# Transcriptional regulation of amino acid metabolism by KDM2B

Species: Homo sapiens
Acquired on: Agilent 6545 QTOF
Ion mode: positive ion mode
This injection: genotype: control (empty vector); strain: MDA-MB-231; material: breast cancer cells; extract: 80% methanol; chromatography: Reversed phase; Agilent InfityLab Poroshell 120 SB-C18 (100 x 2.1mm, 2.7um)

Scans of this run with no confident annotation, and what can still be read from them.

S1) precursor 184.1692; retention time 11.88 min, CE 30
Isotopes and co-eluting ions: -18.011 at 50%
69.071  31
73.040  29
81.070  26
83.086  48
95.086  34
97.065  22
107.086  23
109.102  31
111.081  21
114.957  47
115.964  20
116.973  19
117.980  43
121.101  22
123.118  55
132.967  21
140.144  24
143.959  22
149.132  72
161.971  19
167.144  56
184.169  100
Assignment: C11H22NO+; most likely C11H21NO as [M+H]+. No structure assigned. (p = 0.74).
Fragment ions: 184.169 precursor; 167.144 C11H19O+ loss of NH3; 140.144 C9H18N+ loss of C2H4O; 123.118 C9H15+ loss of C2H7NO; 121.101 C9H13+ loss of C2H9NO; 111.081 C7H11O+ loss of C4H11N; 109.102 C8H13+ loss of C3H9NO; 107.086 C8H11+ loss of C3H11NO; 97.065 C6H9O+ loss of C5H13N; 95.086 C7H11+ loss of C4H11NO; 83.086 C6H11+; 81.070 C6H9+; 69.071 C5H9+

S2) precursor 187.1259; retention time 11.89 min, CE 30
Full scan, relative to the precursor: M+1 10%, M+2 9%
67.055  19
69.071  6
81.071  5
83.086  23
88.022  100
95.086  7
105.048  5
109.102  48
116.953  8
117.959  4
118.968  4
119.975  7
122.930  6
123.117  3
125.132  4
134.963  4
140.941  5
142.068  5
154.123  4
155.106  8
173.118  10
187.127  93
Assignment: Tentatively 3-cyclohexyl-1,1-dimethylthiourea, CN(C)C(=S)NC1CCCCC1 (C9H18N2S, [M+H]+). (p = 0.58).
Fragment ions: 187.127 precursor; 125.132 C9H17+ loss of H2N2S; 109.102 C8H13+ loss of CH6N2S; 105.048 C3H9N2S+ loss of C6H10; 95.086 C7H11+ loss of C2H8N2S; 88.022 C3H6NS+ loss of C6H13N; 83.086 C6H11+; 81.071 C6H9+; 69.071 C5H9+; 67.055 C5H7+
Chance of each structure for C9H18N2S [M+H]+: 3-cyclohexyl-1,1-dimethylthiourea, CN(C)C(=S)NC1CCCCC1 58%; other 42%

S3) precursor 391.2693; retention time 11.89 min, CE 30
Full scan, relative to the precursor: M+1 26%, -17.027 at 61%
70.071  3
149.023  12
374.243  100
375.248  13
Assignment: Ion formula probably C21H35N4O3+. This ion alone may not settle the call.

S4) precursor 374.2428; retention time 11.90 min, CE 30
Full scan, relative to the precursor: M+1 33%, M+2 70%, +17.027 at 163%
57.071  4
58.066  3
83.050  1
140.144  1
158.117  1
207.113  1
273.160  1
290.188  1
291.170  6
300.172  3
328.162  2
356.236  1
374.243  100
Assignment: Mass differences fit H2O to 356.236. By mass alone: 140.144 C9H18N+, 83.050 C5H7O+. Formula: undetermined. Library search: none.

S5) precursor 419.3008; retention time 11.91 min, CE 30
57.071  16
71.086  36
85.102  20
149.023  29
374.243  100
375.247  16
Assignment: By mass alone: 85.102 C6H13+, 71.086 C5H11+. Formula: undetermined. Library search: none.

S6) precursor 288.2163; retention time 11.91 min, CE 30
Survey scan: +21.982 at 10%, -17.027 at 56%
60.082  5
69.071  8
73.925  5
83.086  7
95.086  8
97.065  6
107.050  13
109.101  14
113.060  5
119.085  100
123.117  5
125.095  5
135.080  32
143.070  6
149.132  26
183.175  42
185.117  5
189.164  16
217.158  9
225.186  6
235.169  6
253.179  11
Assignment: C15H30NO4+; most likely C15H26O4 as [M+NH4]+. No structure assigned. (p = 0.76).
Fragment ions: 235.169 C15H23O2+ loss of 2 H2O + NH3; 225.186 C14H25O2+ loss of CH5NO2; 189.164 C14H21+ loss of CH9NO4; 183.175 C12H23O+; 143.070 C7H11O3+; 135.080 C9H11O+; 123.117 C9H15+; 119.085 C9H11+; 113.060 C6H9O2+; 109.101 C8H13+; 107.050 C7H7O+; 97.065 C6H9O+; 95.086 C7H11+; 83.086 C6H11+; 69.071 C5H9+

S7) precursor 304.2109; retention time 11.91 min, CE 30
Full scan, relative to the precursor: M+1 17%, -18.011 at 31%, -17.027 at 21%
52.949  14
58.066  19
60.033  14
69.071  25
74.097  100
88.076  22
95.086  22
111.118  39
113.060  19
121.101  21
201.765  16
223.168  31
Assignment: Ion formula probably C15H30NO5+. (p = 0.84).
Fragment ions: 121.101 C9H13+; 113.060 C6H9O2+; 111.118 C8H15+; 95.086 C7H11+; 69.071 C5H9+

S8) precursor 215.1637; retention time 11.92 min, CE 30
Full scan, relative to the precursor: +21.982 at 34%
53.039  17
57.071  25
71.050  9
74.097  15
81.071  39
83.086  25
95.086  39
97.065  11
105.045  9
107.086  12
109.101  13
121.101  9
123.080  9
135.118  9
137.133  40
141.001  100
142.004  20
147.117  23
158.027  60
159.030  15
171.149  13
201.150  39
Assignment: C12H23O3+; most likely C12H22O3 as [M+H]+. No structure assigned. (p = 0.93).
Fragment ions: 201.150 C11H21O3+ loss of CH2; 147.117 C11H15+ loss of CH8O3; 137.133 C10H17+ loss of C2H6O3; 135.118 C10H15+ loss of C2H8O3; 121.101 C9H13+ loss of C3H10O3; 109.101 C8H13+; 107.086 C8H11+; 97.065 C6H9O+; 95.086 C7H11+; 83.086 C6H11+; 81.071 C6H9+; 71.050 C4H7O+; 57.071 C4H9+; 53.039 C4H5+

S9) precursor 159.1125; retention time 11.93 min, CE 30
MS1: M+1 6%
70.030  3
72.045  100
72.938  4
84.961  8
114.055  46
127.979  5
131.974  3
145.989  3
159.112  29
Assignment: Tentatively N,N-dimethylmorpholine-4-carboxamide, CN(C)C(=O)N1CCOCC1 (C7H14N2O2, [M+H]+). (p = 0.55).
Fragment ions: 159.112 precursor; 114.055 C5H8NO2+ loss of C2H7N; 72.045 C3H6NO+ loss of C4H9NO
Chance of each structure for C7H14N2O2 [M+H]+: N,N-dimethylmorpholine-4-carboxamide, CN(C)C(=O)N1CCOCC1 55%; other 45%

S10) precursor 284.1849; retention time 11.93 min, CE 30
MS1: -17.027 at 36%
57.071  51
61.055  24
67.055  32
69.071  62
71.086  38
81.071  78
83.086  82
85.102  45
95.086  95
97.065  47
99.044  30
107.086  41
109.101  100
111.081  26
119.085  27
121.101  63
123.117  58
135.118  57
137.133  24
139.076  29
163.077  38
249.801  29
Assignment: C15H26NO4+; most likely C15H22O4 as [M+NH4]+. No structure assigned. (p = 0.79).
Fragment ions: 139.076 C8H11O2+; 137.133 C10H17+; 135.118 C10H15+; 123.117 C9H15+; 121.101 C9H13+; 119.085 C9H11+; 111.081 C7H11O+; 109.101 C8H13+; 107.086 C8H11+; 99.044 C5H7O2+; 97.065 C6H9O+; 95.086 C7H11+; 85.102 C6H13+; 83.086 C6H11+; 81.071 C6H9+; 71.086 C5H11+; 69.071 C5H9+; 67.055 C5H7+; 57.071 C4H9+
Chance of each structure for C15H22O4 [M+NH4]+: 3-hydroxy-4-(2-hydroxy-6-methylheptan-2-yl)benzoic acid, CC(C)CCCC(C)(O)c1ccc(C(=O)O)cc1O 16%; other 84%

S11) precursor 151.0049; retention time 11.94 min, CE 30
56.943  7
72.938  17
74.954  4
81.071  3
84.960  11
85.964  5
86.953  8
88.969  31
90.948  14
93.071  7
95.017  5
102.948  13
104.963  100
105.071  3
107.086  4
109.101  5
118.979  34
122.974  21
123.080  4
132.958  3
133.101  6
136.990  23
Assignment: Reads as inorganic or metal-containing ion. (p = 0.80)

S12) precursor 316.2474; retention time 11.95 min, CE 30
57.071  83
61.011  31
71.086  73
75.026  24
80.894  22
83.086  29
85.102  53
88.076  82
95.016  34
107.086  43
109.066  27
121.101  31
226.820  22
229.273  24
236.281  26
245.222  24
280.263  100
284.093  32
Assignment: Ion formula probably C17H34NO4+. (p = 0.80).
Fragment ions: 121.101 C9H13+; 109.066 C7H9O+; 107.086 C8H11+; 88.076 C4H10NO+; 85.102 C6H13+; 83.086 C6H11+; 71.086 C5H11+; 57.071 C4H9+

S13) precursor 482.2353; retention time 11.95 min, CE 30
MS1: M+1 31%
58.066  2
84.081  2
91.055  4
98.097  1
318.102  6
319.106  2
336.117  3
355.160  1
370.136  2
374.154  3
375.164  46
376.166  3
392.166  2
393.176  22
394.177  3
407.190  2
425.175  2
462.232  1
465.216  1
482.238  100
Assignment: Ion formula probably C26H30F2N5O2+. (p = 0.61).
Fragment ions: 482.238 precursor; 407.190 C23H24FN4O2+ loss of C3H6FN; 393.176 C22H21F2N5+•; 370.136 C20H18F2N3O2+
Chance of each structure for C26H29F2N5O2 [M+H]+: CC1CN(c2c(F)c(N)c3c(=O)c(C(=O)NCc4ccccc4)cn(C4CC4)c3c2F)CC(C)N1 (in silico) 16%; other 84%

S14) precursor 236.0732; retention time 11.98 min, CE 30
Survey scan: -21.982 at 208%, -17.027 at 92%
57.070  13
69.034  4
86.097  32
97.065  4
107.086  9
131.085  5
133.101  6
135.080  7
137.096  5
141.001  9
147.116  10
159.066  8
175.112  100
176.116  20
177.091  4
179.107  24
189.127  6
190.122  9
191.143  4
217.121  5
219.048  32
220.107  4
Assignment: The ion is C12H14NO2S+. This ion alone may not settle the call.

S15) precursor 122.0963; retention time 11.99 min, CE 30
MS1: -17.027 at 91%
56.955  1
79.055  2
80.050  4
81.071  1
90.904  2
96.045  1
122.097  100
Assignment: Tentatively 2,4,6-Trimethylpyridine, Cc1cc(C)nc(C)c1 (C8H11N, [M+H]+). (p = 0.57).
Fragment ions: 122.097 precursor; 81.071 C6H9+ loss of C2H3N; 80.050 C5H6N+ loss of C3H6; 79.055 C6H7+ loss of C2H5N
Chance of each structure for C8H11N [M+H]+: 2,4,6-Trimethylpyridine, Cc1cc(C)nc(C)c1 57%; 2,3,6-trimethylpyridine, Cc1ccc(C)c(C)n1 3%; other 40%

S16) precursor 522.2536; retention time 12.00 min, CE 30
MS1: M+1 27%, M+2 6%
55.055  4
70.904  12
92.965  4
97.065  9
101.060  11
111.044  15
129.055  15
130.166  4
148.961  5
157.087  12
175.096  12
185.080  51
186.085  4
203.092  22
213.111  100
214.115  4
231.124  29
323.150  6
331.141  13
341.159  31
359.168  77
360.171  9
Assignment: The ion is C23H40NO12+.

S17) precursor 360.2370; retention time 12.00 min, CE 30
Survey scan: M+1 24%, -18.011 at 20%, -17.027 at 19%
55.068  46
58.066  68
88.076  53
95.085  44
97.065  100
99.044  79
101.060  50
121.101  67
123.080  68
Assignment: Ion formula probably C18H34NO6+. (p = 0.68).
Fragment ions: 123.080 C8H11O+; 121.101 C9H13+; 101.060 C5H9O2+; 99.044 C5H7O2+; 97.065 C6H9O+; 95.085 C7H11+; 88.076 C4H10NO+; 58.066 C3H8N+
Chance of each structure: COC(CN(C)C(=O)C1=CC(C(C)C)CC(OCCCCO)O1)OC as [M+H]+ 13%; Pteridic acid D, CC(C=CC(=O)O)C1OC2(CC(O)C(C)C(C)O2)C(C)C(O)C1C as [M+NH4]+ 4%; other 83%

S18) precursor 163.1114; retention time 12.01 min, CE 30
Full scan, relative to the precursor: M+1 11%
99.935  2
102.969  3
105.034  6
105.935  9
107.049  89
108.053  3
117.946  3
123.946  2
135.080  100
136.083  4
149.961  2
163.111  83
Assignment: Reads as inorganic or metal-containing ion. This scan alone may not settle the call. (p = 0.78)

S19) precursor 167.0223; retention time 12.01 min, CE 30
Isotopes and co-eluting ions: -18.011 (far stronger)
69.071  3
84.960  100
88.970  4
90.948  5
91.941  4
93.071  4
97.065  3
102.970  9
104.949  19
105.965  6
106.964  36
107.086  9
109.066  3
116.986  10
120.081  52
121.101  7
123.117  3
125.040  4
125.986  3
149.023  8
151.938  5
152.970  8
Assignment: Reads as inorganic or metal-containing ion. (p = 0.80)

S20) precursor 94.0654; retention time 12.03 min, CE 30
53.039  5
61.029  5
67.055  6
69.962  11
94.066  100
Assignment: Ion formula probably C6H8N+.

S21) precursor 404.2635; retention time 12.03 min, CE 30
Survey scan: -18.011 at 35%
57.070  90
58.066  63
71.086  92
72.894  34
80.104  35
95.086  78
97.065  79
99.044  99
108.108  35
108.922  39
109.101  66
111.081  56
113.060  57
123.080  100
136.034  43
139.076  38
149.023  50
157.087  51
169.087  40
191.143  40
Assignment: Ion formula probably C20H38NO7+. This spectrum alone may not be enough to confirm it. (p = 0.67).
Fragment ions: 191.143 C13H19O+; 169.087 C9H13O3+; 157.087 C8H13O3+; 149.023 C8H5O3+; 139.076 C8H11O2+; 123.080 C8H11O+; 113.060 C6H9O2+; 111.081 C7H11O+; 109.101 C8H13+; 99.044 C5H7O2+; 97.065 C6H9O+; 95.086 C7H11+; 71.086 C5H11+; 57.070 C4H9+

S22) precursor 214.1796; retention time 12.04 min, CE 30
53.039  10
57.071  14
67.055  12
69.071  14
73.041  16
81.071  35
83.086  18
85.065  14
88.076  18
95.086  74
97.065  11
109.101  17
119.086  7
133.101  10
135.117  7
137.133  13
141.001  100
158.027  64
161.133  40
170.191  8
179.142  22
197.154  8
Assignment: C12H24NO2+; most likely C12H20O2 as [M+NH4]+. No structure assigned. (p = 0.89).
Fragment ions: 197.154 C12H21O2+ loss of NH3; 170.191 C11H24N+ loss of CO2; 161.133 C12H17+ loss of 2 H2O + NH3; 137.133 C10H17+ loss of C2H7NO2; 135.117 C10H15+ loss of C2H9NO2; 119.086 C9H11+ loss of C3H13NO2; 109.101 C8H13+; 97.065 C6H9O+; 95.086 C7H11+; 85.065 C5H9O+; 83.086 C6H11+; 81.071 C6H9+; 69.071 C5H9+; 67.055 C5H7+; 57.071 C4H9+; 53.039 C4H5+
